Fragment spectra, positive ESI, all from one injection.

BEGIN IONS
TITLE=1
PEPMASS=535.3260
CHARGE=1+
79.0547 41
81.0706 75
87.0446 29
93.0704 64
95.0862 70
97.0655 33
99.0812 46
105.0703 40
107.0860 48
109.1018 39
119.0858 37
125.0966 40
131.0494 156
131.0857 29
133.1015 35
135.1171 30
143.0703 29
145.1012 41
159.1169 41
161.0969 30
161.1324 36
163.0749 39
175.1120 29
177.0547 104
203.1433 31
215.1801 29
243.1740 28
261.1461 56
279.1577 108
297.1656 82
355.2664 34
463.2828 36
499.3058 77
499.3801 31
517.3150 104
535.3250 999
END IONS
Best ion formula, uncertain: C28H48NaO8+. Retention 5.6 min.
Peak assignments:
  535.3250: C28H48NaO8+ precursor
  517.3150: C28H46NaO7+ (loss of H2O)
  279.1577: C14H24NaO4+
  261.1461: C14H22NaO3+
  243.1740: C17H23O+
  215.1801: C16H23+
  203.1433: C14H19O+
  177.0547: C10H9O3+
  175.1120: C12H15O+
  163.0749: C10H11O2+
  161.1324: C12H17+
  161.0969: C11H13O+
  159.1169: C12H15+
  143.0703: C7H11O3+
  131.0857: C10H11+
  131.0494: C9H7O+
  125.0966: C8H13O+
  119.0858: C9H11+
  109.1018: C8H13+
  107.0860: C8H11+
  105.0703: C8H9+
  99.0812: C6H11O+
  97.0655: C6H9O+
  95.0862: C7H11+
  93.0704: C7H9+
  87.0446: C4H7O2+
  81.0706: C6H9+
  79.0547: C6H7+

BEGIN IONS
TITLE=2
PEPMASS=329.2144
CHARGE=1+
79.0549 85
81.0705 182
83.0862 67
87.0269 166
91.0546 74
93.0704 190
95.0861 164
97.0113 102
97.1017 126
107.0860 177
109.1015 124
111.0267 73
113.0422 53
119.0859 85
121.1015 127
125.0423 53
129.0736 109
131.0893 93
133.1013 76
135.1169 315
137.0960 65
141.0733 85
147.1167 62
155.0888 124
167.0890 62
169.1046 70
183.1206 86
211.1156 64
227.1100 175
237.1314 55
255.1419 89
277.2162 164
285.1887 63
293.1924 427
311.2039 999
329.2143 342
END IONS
Best ion formula, uncertain: C18H33O3S+. Retention 5.7 min.
Peak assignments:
  329.2143: C18H33O3S+ precursor
  311.2039: C18H31O2S+ (loss of H2O)
  285.1887: C16H29O2S+ (loss of C2H4O)
  277.2162: C18H29O2+ (loss of H4OS)
  255.1419: C14H23O2S+ (loss of C4H10O)
  227.1100: C12H19O2S+
  211.1156: C12H19OS+
  183.1206: C11H19S+
  169.1046: C10H17S+
  167.0890: C10H15S+
  155.0888: C9H15S+
  141.0733: C8H13S+
  137.0960: C9H13O+
  131.0893: C7H15S+
  129.0736: C7H13S+
  125.0423: C7H9S+
  119.0859: C9H11+
  113.0422: C6H9S+
  111.0267: C6H7S+
  109.1015: C8H13+
  107.0860: C8H11+
  97.1017: C7H13+
  97.0113: C5H5S+
  95.0861: C7H11+
  93.0704: C7H9+
  91.0546: C7H7+
  87.0269: C4H7S+
  83.0862: C6H11+
  81.0705: C6H9+
  79.0549: C6H7+

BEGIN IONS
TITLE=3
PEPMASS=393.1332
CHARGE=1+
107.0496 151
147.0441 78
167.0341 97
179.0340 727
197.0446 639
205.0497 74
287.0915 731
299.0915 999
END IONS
[M+H]+ of C23H20O6; a weak lead is methylphelligrin A, COc1cc2c(c(O)c1Cc1ccccc1O)C(=O)CC(c1ccc(O)cc1)O2 or something close to it. Likely class: Diarylheptanoids. Retention 5.7 min.
Peak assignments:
  299.0915: C17H15O5+ (loss of C6H6O)
  287.0915: C16H15O5+
  205.0497: C11H9O4+
  197.0446: C9H9O5+
  179.0340: C9H7O4+
  167.0341: C8H7O4+
  147.0441: C9H7O2+
  107.0496: C7H7O+
Chance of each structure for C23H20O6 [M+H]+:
  COc1cc(O)c(Cc2ccccc2O)c(O)c1C(=O)C=Cc1ccc(O)cc1 (0.17)
  methylphelligrin A, COc1cc2c(c(O)c1Cc1ccccc1O)C(=O)CC(c1ccc(O)cc1)O2 (0.14)
  Methylphelligrin B, COc1cc(O)c2c(c1Cc1ccccc1O)OC(c1ccc(O)cc1)CC2=O (0.11)
  COc1cc(O)c(Cc2ccccc2O)c2c1C(=O)CC(c1ccc(O)cc1)O2 (in silico) (0.10)
  not listed (0.48)

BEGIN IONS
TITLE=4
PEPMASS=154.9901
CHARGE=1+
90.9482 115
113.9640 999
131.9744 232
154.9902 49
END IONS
Likely inorganic or metal-containing ion. Retention 5.7 min.

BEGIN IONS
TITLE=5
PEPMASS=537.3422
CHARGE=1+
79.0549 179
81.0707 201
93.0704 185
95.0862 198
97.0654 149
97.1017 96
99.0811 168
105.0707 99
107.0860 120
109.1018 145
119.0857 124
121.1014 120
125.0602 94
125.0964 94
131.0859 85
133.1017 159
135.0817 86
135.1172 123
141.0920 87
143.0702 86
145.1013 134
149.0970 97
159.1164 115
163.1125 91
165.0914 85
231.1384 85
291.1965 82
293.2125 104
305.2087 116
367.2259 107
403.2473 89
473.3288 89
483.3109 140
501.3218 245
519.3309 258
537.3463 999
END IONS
Ion formula C30H49O8+; adduct and structure open. Retention 5.8 min.
Peak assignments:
  537.3463: C30H49O8+ precursor
  501.3218: C30H45O6+ (loss of 2 H2O)
  483.3109: C30H43O5+ (loss of 3 H2O)
  473.3288: C29H45O5+ (loss of CH2O2 + H2O)
  293.2125: C18H29O3+
  291.1965: C18H27O3+
  231.1384: C15H19O2+
  165.0914: C10H13O2+
  163.1125: C11H15O+
  159.1164: C12H15+
  149.0970: C10H13O+
  143.0702: C7H11O3+
  141.0920: C8H13O2+
  135.0817: C9H11O+
  131.0859: C10H11+
  125.0964: C8H13O+
  125.0602: C7H9O2+
  119.0857: C9H11+
  109.1018: C8H13+
  107.0860: C8H11+
  105.0707: C8H9+
  99.0811: C6H11O+
  97.1017: C7H13+
  97.0654: C6H9O+
  95.0862: C7H11+
  93.0704: C7H9+
  81.0707: C6H9+
  79.0549: C6H7+

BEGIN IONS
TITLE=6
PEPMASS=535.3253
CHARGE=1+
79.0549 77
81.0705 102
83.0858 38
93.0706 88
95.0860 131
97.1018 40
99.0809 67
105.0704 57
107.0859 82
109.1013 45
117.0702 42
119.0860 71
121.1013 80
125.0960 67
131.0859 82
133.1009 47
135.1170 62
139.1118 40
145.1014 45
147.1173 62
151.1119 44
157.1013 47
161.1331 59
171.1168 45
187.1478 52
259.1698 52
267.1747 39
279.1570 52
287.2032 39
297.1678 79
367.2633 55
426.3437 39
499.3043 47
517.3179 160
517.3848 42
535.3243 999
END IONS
Best ion formula, uncertain: C28H48NaO8+. A better scan would help confirm this. Retention 5.8 min.
Peak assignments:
  535.3243: C28H48NaO8+ precursor
  367.2633: C25H35O2+
  297.1678: C14H26NaO5+
  279.1570: C14H24NaO4+
  267.1747: C19H23O+
  259.1698: C17H23O2+
  187.1478: C14H19+
  171.1168: C13H15+
  161.1331: C12H17+
  157.1013: C12H13+
  151.1119: C10H15O+
  139.1118: C9H15O+
  131.0859: C10H11+
  125.0960: C8H13O+
  119.0860: C9H11+
  117.0702: C9H9+
  109.1013: C8H13+
  107.0859: C8H11+
  105.0704: C8H9+
  99.0809: C6H11O+
  97.1018: C7H13+
  95.0860: C7H11+
  93.0706: C7H9+
  83.0858: C6H11+
  81.0705: C6H9+
  79.0549: C6H7+

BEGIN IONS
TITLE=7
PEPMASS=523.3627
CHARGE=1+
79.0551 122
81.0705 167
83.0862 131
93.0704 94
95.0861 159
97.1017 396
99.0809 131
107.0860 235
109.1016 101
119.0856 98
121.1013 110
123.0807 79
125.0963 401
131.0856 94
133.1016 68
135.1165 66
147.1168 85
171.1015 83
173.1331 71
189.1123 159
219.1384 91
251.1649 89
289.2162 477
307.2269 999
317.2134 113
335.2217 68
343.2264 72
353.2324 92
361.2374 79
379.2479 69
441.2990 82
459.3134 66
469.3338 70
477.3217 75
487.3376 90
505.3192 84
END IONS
Best ion formula, uncertain: C30H51O7+. Retention 5.9 min.
Peak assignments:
  477.3217: C28H45O6+ (loss of C2H6O)
  469.3338: C30H45O4+ (loss of 3 H2O)
  379.2479: C22H35O5+
  361.2374: C22H33O4+
  353.2324: C20H33O5+
  335.2217: C20H31O4+
  307.2269: C19H31O3+
  289.2162: C19H29O2+
  251.1649: C15H23O3+
  219.1384: C14H19O2+
  189.1123: C9H17O4+
  173.1331: C13H17+
  171.1015: C9H15O3+
  131.0856: C10H11+
  125.0963: C8H13O+
  123.0807: C8H11O+
  119.0856: C9H11+
  109.1016: C8H13+
  107.0860: C8H11+
  99.0809: C6H11O+
  97.1017: C7H13+
  95.0861: C7H11+
  93.0704: C7H9+
  83.0862: C6H11+
  81.0705: C6H9+
  79.0551: C6H7+

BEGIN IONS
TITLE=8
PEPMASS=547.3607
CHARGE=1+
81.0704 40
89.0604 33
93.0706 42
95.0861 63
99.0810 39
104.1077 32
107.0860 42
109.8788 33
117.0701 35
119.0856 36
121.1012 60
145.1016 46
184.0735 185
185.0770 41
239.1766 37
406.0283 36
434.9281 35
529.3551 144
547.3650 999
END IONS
Fragments with one fitting formula: 119.0856 C9H11+, 117.0701 C9H9+, 107.0860 C8H11+, 104.1077 C5H14NO+, 99.0810 C6H11O+, 95.0861 C7H11+, 93.0706 C7H9+, 89.0604 C4H9O2+, 81.0704 C6H9+. Often a marker: 104.1077 (choline), 89.0604 (polyethylene glycol unit); isomers are possible. No formula scored well. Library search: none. Retention 6.0 min.

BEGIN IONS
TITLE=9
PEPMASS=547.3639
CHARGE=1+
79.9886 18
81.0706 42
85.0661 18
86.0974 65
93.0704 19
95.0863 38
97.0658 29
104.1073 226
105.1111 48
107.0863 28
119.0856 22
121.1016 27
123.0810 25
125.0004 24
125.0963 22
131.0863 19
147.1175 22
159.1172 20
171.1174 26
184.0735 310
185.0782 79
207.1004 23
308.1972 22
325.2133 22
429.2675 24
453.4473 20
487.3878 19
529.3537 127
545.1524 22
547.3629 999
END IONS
Precursor loses H2O to 529.3537. Fragments with one fitting formula: 171.1174 C13H15+, 159.1172 C12H15+, 131.0863 C10H11+, 125.0963 C8H13O+, 123.0810 C8H11O+, 119.0856 C9H11+, 107.0863 C8H11+, 104.1073 C5H14NO+, 95.0863 C7H11+, 93.0704 C7H9+, 81.0706 C6H9+. Often a marker: 104.1073 (choline); isomers are possible. No formula scored well. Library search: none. Retention 6.0 min.

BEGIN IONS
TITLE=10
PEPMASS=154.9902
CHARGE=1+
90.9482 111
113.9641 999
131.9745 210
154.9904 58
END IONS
Likely iron adduct ion: FeC4H7N2O+. Retention 6.0 min.

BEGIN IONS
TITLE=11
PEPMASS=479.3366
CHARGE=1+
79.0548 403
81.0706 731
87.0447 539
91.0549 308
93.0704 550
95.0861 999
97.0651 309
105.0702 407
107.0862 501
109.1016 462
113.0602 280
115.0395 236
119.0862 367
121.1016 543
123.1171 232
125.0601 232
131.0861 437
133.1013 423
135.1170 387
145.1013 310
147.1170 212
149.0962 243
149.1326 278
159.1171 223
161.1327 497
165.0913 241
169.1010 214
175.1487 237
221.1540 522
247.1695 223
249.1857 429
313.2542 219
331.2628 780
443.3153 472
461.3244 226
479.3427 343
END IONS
Fragments with one fitting formula: 169.1010 C13H13+, 161.1327 C12H17+, 159.1171 C12H15+, 149.1326 C11H17+, 149.0962 C10H13O+, 131.0861 C10H11+, 125.0601 C7H9O2+, 123.1171 C9H15+, 119.0862 C9H11+, 115.0395 C5H7O3+, 113.0602 C6H9O2+, 109.1016 C8H13+, 107.0862 C8H11+, 105.0702 C8H9+, 97.0651 C6H9O+, 95.0861 C7H11+, 93.0704 C7H9+, 91.0549 C7H7+, 87.0447 C4H7O2+, 81.0706 C6H9+, 79.0548 C6H7+. Often a marker: 91.0549 (benzyl or tropylium); isomers are possible. No formula scored well. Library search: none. Retention 6.0 min.

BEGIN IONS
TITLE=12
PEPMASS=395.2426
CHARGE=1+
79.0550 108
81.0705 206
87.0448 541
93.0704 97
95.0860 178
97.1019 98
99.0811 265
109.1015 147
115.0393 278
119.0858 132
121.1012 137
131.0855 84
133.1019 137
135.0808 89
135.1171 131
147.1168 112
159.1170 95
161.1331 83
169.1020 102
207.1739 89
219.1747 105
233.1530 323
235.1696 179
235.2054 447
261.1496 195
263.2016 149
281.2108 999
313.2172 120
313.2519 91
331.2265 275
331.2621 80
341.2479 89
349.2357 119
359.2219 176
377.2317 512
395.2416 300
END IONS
Best ion formula, uncertain: C22H35O6+. Retention 6.1 min.
Peak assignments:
  395.2416: C22H35O6+ precursor
  359.2219: C22H31O4+ (loss of 2 H2O)
  331.2265: C21H31O3+ (loss of CH2O2 + H2O)
  313.2172: C21H29O2+ (loss of CH6O4)
  263.2016: C17H27O2+
  261.1496: C16H21O3+
  235.2054: C16H27O+
  235.1696: C15H23O2+
  219.1747: C15H23O+
  207.1739: C14H23O+
  169.1020: C13H13+
  161.1331: C12H17+
  159.1170: C12H15+
  135.0808: C9H11O+
  131.0855: C10H11+
  119.0858: C9H11+
  115.0393: C5H7O3+
  109.1015: C8H13+
  99.0811: C6H11O+
  97.1019: C7H13+
  95.0860: C7H11+
  93.0704: C7H9+
  87.0448: C4H7O2+
  81.0705: C6H9+
  79.0550: C6H7+

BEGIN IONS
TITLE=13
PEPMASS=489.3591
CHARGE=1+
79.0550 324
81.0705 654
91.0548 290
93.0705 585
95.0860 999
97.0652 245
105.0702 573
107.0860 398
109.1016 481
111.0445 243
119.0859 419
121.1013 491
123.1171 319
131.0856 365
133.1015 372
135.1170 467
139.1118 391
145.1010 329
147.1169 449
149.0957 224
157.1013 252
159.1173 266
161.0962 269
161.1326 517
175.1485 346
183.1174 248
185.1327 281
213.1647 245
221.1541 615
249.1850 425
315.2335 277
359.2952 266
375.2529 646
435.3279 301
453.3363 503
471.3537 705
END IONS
Precursor loses 3 H2O to 435.3279. Fragments with one fitting formula: 161.1326 C12H17+, 159.1173 C12H15+, 157.1013 C12H13+, 139.1118 C9H15O+, 131.0856 C10H11+, 123.1171 C9H15+, 119.0859 C9H11+, 111.0445 C6H7O2+, 109.1016 C8H13+, 107.0860 C8H11+, 105.0702 C8H9+, 97.0652 C6H9O+, 95.0860 C7H11+, 93.0705 C7H9+, 91.0548 C7H7+, 81.0705 C6H9+, 79.0550 C6H7+. Often a marker: 91.0548 (benzyl or tropylium); isomers are possible. No formula scored well. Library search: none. Retention 6.1 min.

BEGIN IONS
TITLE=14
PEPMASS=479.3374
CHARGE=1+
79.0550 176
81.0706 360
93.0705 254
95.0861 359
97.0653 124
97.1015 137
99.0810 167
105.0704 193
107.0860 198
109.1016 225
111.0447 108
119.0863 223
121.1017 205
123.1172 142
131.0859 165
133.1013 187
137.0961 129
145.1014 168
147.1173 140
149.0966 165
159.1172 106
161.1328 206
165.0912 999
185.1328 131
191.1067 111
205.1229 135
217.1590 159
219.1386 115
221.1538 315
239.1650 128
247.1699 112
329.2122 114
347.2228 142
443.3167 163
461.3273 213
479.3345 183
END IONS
Best ion formula, uncertain: C28H47O6+. This ion alone may not settle the call. Retention 6.4 min.
Peak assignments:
  479.3345: C28H47O6+ precursor
  461.3273: C28H45O5+ (loss of H2O)
  443.3167: C28H43O4+ (loss of 2 H2O)
  347.2228: C21H31O4+
  247.1699: C16H23O2+
  239.1650: C14H23O3+
  221.1538: C14H21O2+
  219.1386: C14H19O2+
  217.1590: C15H21O+
  205.1229: C13H17O2+
  191.1067: C12H15O2+
  185.1328: C14H17+
  165.0912: C10H13O2+
  161.1328: C12H17+
  159.1172: C12H15+
  149.0966: C10H13O+
  137.0961: C9H13O+
  131.0859: C10H11+
  123.1172: C9H15+
  119.0863: C9H11+
  111.0447: C6H7O2+
  109.1016: C8H13+
  107.0860: C8H11+
  105.0704: C8H9+
  99.0810: C6H11O+
  97.1015: C7H13+
  97.0653: C6H9O+
  95.0861: C7H11+
  93.0705: C7H9+
  81.0706: C6H9+
  79.0550: C6H7+

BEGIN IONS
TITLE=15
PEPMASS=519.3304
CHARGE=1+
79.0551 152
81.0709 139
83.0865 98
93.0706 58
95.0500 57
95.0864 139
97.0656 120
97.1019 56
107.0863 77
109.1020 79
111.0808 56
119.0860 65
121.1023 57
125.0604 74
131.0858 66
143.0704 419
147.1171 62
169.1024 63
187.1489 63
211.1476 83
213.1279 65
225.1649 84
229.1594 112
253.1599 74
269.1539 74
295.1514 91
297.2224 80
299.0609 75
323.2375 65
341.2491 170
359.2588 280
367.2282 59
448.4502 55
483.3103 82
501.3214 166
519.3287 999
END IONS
Precursor loses H2O to 501.3214, 2 H2O to 483.3103. Ranked ion formulas (unconfirmed): C30H47O7+ 0.78. Assuming C30H47O7+: fragments: 501.3214 C30H45O6+, 483.3103 C30H43O5+, 359.2588 C23H35O3+, 341.2491 C23H33O2+, 323.2375 C23H31O+, 297.2224 C21H29O+, 269.1539 C18H21O2+, 253.1599 C18H21O+, 229.1594 C16H21O+, 225.1649 C17H21+, 213.1279 C15H17O+, 187.1489 C14H19+, 169.1024 C13H13+, 143.0704 C7H11O3+, 131.0858 C10H11+, 125.0604 C7H9O2+, 119.0860 C9H11+, 111.0808 C7H11O+, 109.1020 C8H13+, 107.0863 C8H11+, 97.1019 C7H13+, 97.0656 C6H9O+, 95.0864 C7H11+, 95.0500 C6H7O+, 93.0706 C7H9+, 83.0865 C6H11+, 81.0709 C6H9+, 79.0551 C6H7+. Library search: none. Retention 6.4 min.

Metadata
Organism or sample type: Mus musculus
MS platform: Q Exactive
Preparation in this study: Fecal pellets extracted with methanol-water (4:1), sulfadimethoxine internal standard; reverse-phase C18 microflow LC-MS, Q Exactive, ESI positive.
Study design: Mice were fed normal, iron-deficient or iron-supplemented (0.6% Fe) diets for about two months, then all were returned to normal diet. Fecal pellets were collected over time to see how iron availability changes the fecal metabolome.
Sample: material: feces; extract: methanol-water (4:1); time: day 68; method: C18 reverse phase, ESI positive, Q Exactive, microflow; treatment: iron-supplemented diet (0.6% Fe); health: healthy
Data set: 09182020 Mouse diet study microflow
Keywords: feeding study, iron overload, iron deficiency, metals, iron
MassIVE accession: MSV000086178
